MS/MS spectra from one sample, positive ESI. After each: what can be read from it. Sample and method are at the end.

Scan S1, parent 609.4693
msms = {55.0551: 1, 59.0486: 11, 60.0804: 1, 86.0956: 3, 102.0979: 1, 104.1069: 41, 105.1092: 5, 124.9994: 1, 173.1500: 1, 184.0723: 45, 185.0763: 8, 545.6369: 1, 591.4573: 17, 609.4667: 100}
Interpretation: Losses from the precursor: H2O to 591.4573. Low-mass fragments fit 104.1069 C5H14NO+, 86.0956 C5H12N+, 59.0486 C3H7O+. Possible markers: 104.1069 (choline). No formula scored well. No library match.

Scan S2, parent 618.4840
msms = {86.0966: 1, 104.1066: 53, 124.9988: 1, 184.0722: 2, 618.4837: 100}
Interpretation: Likely the lipid LPC O-26:2 (C34H68NO6P, [M+H]+).
Assigned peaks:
104.1066: C5H14NO+
184.0722: C5H15NO4P+
618.4837: C34H69NO6P+ precursor

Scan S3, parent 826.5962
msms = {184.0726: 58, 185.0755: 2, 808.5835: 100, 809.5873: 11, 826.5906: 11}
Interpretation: Likely formula C46H84NO9P ([M+H]+, ion C46H85NO9P+). Likely class: Glycerophospholipids.
Assigned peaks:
184.0726: C5H15NO4P+
808.5835: C46H83NO8P+ (loss of H2O)
826.5906: C46H85NO9P+ precursor

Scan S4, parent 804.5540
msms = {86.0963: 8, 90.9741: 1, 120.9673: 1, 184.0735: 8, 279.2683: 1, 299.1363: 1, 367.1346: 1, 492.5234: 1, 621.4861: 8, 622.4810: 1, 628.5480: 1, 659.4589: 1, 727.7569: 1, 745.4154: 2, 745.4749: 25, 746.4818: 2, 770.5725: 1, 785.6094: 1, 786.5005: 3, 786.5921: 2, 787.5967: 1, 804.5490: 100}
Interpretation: Tentative composition C44H80NNaO8P+. Likely class: Glycerophospholipids.
Assigned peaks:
86.0963: C5H12N+
299.1363: C13H25NaO4P+
745.4749: C41H71NaO8P+ (loss of C3H9N)
804.5490: C44H80NNaO8P+ precursor

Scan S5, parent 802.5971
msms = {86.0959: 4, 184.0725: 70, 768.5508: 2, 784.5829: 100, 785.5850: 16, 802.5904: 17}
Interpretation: Tentative composition C44H85NO9P+.
Assigned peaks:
184.0725: C5H15NO4P+
784.5829: C44H83NO8P+ (loss of H2O)
802.5904: C44H85NO9P+ precursor

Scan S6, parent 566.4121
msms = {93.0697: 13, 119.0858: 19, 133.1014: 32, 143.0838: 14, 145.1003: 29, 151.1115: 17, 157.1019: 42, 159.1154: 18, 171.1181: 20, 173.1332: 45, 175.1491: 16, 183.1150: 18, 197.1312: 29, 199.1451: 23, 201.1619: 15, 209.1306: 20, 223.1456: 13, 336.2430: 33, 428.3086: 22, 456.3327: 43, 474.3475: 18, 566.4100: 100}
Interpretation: Low-mass fragments fit 151.1115 C10H15O+, 145.1003 C11H13+, 133.1014 C10H13+, 119.0858 C9H11+, 93.0697 C7H9+. No formula scored well. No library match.

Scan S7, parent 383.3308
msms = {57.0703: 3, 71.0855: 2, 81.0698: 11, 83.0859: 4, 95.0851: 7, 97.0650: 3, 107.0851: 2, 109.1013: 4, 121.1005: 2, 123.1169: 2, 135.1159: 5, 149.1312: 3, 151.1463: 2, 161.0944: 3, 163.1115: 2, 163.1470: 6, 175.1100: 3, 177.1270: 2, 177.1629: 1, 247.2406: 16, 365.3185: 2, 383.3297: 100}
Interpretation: Likely formula C27H42O ([M+H]+, ion C27H43O+). Likely class: Steroids and steroid derivatives.
Candidates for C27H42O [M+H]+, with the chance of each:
CC(C)CCCC(C)C1CCC2C3=CC=C4CC(=O)CCC4(C)C3CCC21C: 0.30
other: 0.70
Assigned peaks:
57.0703: C4H9+
71.0855: C5H11+
81.0698: C6H9+
83.0859: C6H11+
95.0851: C7H11+
97.0650: C6H9O+
107.0851: C8H11+
109.1013: C8H13+
121.1005: C9H13+
123.1169: C9H15+
135.1159: C10H15+
149.1312: C11H17+
163.1115: C11H15O+
163.1470: C12H19+
177.1270: C12H17O+
177.1629: C13H21+
247.2406: C18H31+ (loss of C9H12O)
365.3185: C27H41+ (loss of H2O)
383.3297: C27H43O+ precursor

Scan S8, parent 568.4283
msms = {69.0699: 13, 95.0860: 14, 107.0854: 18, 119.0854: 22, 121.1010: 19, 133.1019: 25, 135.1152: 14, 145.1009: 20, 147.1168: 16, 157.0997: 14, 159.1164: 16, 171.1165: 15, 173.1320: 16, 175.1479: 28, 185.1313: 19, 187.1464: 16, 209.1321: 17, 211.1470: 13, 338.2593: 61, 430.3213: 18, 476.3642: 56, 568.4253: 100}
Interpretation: Low-mass fragments fit 173.1320 C13H17+, 171.1165 C13H15+, 159.1164 C12H15+, 147.1168 C11H15+, 145.1009 C11H13+, 121.1010 C9H13+, 119.0854 C9H11+, 107.0854 C8H11+, 95.0860 C7H11+, 69.0699 C5H9+. No formula scored well. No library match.

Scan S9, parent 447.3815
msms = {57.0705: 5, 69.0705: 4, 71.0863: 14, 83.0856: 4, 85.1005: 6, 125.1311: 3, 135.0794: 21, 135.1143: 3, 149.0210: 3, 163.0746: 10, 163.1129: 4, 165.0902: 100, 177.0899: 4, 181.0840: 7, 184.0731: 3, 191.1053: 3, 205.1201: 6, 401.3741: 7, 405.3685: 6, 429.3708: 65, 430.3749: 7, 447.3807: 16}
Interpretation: Likely formula C29H50O3 ([M+H]+, ion C29H51O3+).
Candidates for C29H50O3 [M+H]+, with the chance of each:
Tocopherylquinone, CC1=C(C)C(=O)C(CCC(C)(O)CCCC(C)CCCC(C)CCCC(C)C)=C(C)C1=O: 0.50
CC1=C(C)C(=O)C2(CCC(C)CCCC(C)CCCC(C)CCCC(C)C)OC2(C)C1=O: 0.06
CC1=C(C)C2=C(CCC(C)(CCCC(C)CCCC(C)CCCC(C)C)O2)C(C)(O)C1=O: 0.06
Cc1c(O)c(C)c2c(c1CO)OC(C)(CCCC(C)CCCC(C)CCCC(C)C)CC2: 0.05
CC1=C(C)C(C)(O)C(=O)C2=C1OC(C)(CCCC(C)CCCC(C)CCCC(C)C)CC2: 0.04
other: 0.29
Assigned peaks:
57.0705: C4H9+
71.0863: C5H11+
83.0856: C6H11+
85.1005: C6H13+
135.0794: C9H11O+
163.0746: C10H11O2+
165.0902: C10H13O2+
429.3708: C29H49O2+ (loss of H2O)
447.3807: C29H51O3+ precursor

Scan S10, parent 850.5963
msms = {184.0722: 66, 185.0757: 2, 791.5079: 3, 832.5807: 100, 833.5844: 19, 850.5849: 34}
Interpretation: Likely the lipid PC 40:6;O (C48H84NO9P, [M+H]+).
Assigned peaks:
184.0722: C5H15NO4P+
832.5807: C48H83NO8P+ (loss of H2O)
850.5849: C48H85NO9P+ precursor

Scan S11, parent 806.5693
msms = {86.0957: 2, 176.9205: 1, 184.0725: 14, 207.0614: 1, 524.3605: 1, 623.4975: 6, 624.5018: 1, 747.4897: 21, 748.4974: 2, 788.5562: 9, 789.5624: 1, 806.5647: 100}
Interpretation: The ion is C46H81NO8P+.
Assigned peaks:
86.0957: C5H12N+
184.0725: C5H15NO4P+
623.4975: C34H72O7P+ (loss of C12H9NO)
788.5562: C46H79NO7P+ (loss of H2O)
806.5647: C46H81NO8P+ precursor

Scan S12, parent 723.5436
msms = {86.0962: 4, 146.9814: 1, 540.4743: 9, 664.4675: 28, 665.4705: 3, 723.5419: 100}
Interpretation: Tentatively the lipid SM 34:2;O2 (C39H77N2O6P, [M+Na]+).
Assigned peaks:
86.0962: C5H12N+
146.9814: C2H5NaO4P+
664.4675: C36H68NNaO6P+ (loss of C3H9N)
723.5419: C39H77N2NaO6P+ precursor

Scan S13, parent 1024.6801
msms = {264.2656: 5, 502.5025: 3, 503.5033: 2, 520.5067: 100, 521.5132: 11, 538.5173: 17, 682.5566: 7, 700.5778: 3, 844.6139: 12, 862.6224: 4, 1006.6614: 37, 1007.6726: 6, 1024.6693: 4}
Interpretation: The ion is C52H98NO18+. Some main peaks are unassigned, so the spectrum may be mixed.

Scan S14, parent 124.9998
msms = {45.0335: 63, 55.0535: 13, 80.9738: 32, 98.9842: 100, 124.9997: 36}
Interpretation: Likely formula C2H5O4P ([M+H]+, ion C2H6O4P+).
Candidates, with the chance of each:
O=P1(O)OCCO1 as [M+H]+: 0.39
2-Hydroxyethyl phosphate, O=P(O)(O)OCCO as [M+H-H2O]+: 0.08
other: 0.53
Assigned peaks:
45.0335: C2H5O+ (loss of HPO3)
80.9738: H2O3P+ (loss of C2H4O)
98.9842: H4O4P+ (loss of C2H2)
124.9997: C2H6O4P+ precursor

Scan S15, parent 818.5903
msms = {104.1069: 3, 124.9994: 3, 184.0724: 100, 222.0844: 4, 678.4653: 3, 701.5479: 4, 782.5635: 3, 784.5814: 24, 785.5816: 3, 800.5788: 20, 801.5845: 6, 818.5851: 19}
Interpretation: Tentatively the lipid PC 36:2;O2 (C44H84NO10P, [M+H]+).
Assigned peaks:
184.0724: C5H15NO4P+
800.5788: C44H83NO9P+ (loss of H2O)
818.5851: C44H85NO10P+ precursor

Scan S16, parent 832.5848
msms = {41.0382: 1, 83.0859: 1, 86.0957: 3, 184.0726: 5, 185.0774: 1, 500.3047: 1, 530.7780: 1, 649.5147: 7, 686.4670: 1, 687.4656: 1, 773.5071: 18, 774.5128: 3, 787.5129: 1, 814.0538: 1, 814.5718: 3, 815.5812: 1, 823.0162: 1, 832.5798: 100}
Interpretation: Tentative composition C48H83NO8P+. The call may need more than this one scan.
Assigned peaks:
41.0382: C3H5+
86.0957: C5H12N+
184.0726: C5H15NO4P+
773.5071: C45H74O8P+ (loss of C3H9N)
814.5718: C48H81NO7P+ (loss of H2O)
832.5798: C48H83NO8P+ precursor

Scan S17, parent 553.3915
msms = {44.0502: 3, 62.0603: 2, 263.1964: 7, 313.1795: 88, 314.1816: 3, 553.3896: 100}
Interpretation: Tentative composition C30H58NaO5S+.
Candidates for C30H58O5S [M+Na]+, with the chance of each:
Didodecyl 3,3'-sulphinylbispropionate, CCCCCCCCCCCCOC(=O)CC[S+]([O-])CCC(=O)OCCCCCCCCCCCC: 0.29
other: 0.71
Assigned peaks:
263.1964: C15H28NaO2+
313.1795: C15H30NaO3S+
553.3896: C30H58NaO5S+ precursor

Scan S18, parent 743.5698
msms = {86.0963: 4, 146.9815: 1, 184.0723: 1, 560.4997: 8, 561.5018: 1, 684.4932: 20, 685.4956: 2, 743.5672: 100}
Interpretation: Likely the lipid SM 34:0;O3 (C39H81N2O7P, [M+Na]+).
Assigned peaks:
86.0963: C5H12N+
146.9815: C2H5NaO4P+
560.4997: C34H67NNaO3+ (loss of C5H14NO4P)
684.4932: C36H72NNaO7P+ (loss of C3H9N)
743.5672: C39H81N2NaO7P+ precursor

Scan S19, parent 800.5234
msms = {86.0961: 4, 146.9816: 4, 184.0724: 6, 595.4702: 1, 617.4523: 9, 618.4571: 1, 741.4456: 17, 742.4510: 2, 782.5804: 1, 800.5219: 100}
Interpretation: Tentatively the lipid PC 36:6 (C44H76NO8P, [M+Na]+).
Assigned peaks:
86.0961: C5H12N+
146.9816: C2H5NaO4P+
741.4456: C41H67NaO8P+ (loss of C3H9N)
800.5219: C44H76NNaO8P+ precursor

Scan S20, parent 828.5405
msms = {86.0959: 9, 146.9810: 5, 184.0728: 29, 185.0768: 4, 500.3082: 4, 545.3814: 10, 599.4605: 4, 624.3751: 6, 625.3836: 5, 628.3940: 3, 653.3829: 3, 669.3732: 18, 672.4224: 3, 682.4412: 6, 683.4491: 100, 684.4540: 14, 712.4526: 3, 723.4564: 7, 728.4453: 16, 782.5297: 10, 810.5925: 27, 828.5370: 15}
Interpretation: Tentative composition C44H79NO11P+.
Candidates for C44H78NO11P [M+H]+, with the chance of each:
CCCCCC=CCC1C(=CC2OC2CCCC(=O)OC(COC(=O)CCCCCCCCCCCCCCC)COP(=O)([O-])OCC[N+](C)(C)C)C(=O)CC1O: 0.45
other: 0.55
Assigned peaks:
86.0959: C5H12N+
184.0728: C5H15NO4P+
625.3836: C34H58O8P+
669.3732: C35H58O10P+ (loss of C9H21NO)
682.4412: C37H65NO8P+ (loss of C7H14O3)
723.4564: C40H68O9P+ (loss of C4H11NO2)
728.4453: C38H67NO10P+ (loss of C6H12O)
782.5297: C43H77NO9P+ (loss of CH2O2)
828.5370: C44H79NO11P+ precursor

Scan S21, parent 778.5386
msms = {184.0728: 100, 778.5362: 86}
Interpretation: Likely formula C44H76NO8P ([M+H]+, ion C44H77NO8P+).
Assigned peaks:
184.0728: C5H15NO4P+
778.5362: C44H77NO8P+ precursor

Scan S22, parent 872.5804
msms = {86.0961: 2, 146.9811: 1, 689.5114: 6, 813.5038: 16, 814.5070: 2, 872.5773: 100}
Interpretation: Losses from the precursor: C3H9N to 813.5038. Low-mass fragments fit 86.0961 C5H12N+. No formula scored well. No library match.

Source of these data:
Organism: Homo sapiens
Acquired on: 6545 Q-TOF LC/MS
Title: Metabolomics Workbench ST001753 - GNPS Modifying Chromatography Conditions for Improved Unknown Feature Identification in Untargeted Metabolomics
